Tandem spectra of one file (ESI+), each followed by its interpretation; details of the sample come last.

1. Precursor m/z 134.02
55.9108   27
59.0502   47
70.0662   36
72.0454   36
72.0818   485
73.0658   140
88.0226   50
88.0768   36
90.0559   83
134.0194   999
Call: Not annotated. Observed at 664 s.

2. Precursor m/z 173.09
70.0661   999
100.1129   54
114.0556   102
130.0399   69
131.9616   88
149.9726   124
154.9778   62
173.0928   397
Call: Unassigned. Observed at 668 s.

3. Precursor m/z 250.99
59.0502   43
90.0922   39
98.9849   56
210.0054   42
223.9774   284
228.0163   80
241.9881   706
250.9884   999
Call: Reads as inorganic or metal-containing ion. This scan alone may not settle the call. Confidence 0.78. Observed at 670 s.

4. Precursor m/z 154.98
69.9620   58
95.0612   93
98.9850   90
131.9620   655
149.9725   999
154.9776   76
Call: Reads as inorganic or metal-containing ion. Confidence 0.80. Observed at 674 s.

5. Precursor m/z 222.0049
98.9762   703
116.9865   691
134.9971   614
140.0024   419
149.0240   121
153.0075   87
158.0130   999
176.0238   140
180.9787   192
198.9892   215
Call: Reads as calcium adduct ion (CaC6H9NO4Na+). Confidence 0.94. Observed at 675 s.

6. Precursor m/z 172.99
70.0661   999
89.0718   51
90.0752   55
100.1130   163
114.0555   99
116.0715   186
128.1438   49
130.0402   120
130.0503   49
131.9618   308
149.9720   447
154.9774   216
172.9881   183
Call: No confident match or formula. Observed at 676 s.

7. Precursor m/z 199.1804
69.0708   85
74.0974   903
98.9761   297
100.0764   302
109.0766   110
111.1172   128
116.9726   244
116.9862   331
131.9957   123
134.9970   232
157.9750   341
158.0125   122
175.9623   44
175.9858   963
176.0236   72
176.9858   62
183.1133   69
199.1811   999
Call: Fragments with one fitting formula: 111.1172 C8H15+, 100.0764 C5H10NO+, 74.0974 C4H12N+, 69.0708 C5H9+. Observed at 677 s.

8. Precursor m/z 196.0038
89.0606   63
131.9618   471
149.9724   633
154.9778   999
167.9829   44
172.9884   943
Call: Reads as inorganic or metal-containing ion. Confidence 0.80. Observed at 680 s.

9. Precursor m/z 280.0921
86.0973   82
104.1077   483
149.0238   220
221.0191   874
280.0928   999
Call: Fragments with one fitting formula: 86.0973 C5H12N+. Observed at 681 s.

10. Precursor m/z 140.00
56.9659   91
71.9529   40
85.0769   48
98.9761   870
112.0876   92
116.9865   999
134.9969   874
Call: Reads as inorganic or metal-containing ion. Confidence 0.80. Observed at 681 s.

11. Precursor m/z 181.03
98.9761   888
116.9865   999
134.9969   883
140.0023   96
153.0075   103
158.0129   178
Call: Reads as calcium adduct ion (CaC9H10Na+). Confidence 0.95. Observed at 683 s.

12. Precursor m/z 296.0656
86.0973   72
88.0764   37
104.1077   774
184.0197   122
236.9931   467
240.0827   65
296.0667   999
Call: Fragments with one fitting formula: 104.1077 C5H14NO+, 86.0973 C5H12N+. Observed at 686 s.

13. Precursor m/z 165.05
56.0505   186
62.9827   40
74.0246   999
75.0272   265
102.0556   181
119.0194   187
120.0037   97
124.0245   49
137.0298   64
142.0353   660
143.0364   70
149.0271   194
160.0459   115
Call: Reads as magnesium adduct ion (MgC6H9N2O2+). This scan alone may not settle the call. Confidence 0.92. Observed at 687 s.

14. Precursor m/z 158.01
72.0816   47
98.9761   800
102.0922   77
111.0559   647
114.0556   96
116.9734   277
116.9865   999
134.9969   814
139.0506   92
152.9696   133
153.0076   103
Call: Reads as inorganic or metal-containing ion. Confidence 0.80. Observed at 687 s.

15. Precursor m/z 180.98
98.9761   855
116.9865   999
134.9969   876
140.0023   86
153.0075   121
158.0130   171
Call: Reads as calcium adduct ion (CaC4H3N3O3+). Confidence 0.65. Observed at 689 s.

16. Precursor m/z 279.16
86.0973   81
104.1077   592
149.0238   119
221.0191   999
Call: Fragments with one fitting formula: 104.1077 C5H14NO+, 86.0973 C5H12N+. Observed at 689 s.

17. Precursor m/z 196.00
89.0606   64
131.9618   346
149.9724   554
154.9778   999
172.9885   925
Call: Reads as inorganic or metal-containing ion. Confidence 0.80. Observed at 690 s.

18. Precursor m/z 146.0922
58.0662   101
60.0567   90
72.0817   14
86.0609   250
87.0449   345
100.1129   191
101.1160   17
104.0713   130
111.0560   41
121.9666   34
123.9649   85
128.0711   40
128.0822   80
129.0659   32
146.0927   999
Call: Fragments with one fitting formula: 129.0659 C5H9N2O2+, 128.0822 C5H10N3O+, 104.0713 C4H10NO2+, 87.0449 C4H7O2+, 86.0609 C4H8NO+. Observed at 692 s.

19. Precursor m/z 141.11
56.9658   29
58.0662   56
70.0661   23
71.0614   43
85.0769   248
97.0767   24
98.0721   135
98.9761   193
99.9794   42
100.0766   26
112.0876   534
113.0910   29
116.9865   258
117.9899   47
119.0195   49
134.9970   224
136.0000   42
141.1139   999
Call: Unknown. Observed at 695 s.

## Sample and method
Organism: Avena barbata
MS platform: Q Exactive
Study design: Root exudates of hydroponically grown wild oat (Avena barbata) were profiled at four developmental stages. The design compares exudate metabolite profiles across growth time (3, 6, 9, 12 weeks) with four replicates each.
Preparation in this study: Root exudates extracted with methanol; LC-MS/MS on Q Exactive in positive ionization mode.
Sample: time: 3 weeks; setting: hydroponic culture; material: root exudate; method: positive mode, MS/MS, Q Exactive; extract: methanol
Title: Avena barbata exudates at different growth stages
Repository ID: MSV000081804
